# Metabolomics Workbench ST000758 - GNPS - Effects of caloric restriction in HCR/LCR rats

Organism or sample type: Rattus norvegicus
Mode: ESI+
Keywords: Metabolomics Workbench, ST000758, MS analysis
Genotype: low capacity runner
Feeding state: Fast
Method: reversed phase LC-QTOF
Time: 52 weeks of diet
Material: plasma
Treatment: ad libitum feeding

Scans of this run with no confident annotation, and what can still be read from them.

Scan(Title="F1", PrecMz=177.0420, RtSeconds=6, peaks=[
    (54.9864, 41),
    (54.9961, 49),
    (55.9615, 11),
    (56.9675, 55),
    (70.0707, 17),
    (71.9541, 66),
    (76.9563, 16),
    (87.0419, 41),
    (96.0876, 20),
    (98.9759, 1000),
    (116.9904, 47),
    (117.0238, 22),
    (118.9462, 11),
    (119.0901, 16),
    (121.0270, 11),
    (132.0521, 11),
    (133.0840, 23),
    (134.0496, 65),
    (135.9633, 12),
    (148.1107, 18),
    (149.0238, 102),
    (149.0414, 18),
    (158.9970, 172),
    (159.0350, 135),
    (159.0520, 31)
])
Reads as metal adduct ion. Estimated probability 0.84.

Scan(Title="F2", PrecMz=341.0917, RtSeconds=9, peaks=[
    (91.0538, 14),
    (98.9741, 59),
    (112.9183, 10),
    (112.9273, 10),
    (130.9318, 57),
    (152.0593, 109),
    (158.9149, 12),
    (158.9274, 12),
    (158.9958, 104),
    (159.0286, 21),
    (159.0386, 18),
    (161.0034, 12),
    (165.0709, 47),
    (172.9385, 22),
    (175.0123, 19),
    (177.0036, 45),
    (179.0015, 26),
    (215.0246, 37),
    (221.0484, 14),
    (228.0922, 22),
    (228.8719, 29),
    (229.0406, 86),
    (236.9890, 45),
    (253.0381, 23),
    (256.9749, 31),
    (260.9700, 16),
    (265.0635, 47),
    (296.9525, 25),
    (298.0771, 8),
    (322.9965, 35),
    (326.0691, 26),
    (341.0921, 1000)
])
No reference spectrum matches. Formula: undetermined. By mass alone: 165.0709 C13H9+, 91.0538 C7H7+.

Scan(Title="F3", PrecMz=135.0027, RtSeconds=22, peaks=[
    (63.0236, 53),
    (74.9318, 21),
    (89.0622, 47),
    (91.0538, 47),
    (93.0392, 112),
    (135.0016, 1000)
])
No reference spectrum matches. Formula: undetermined.
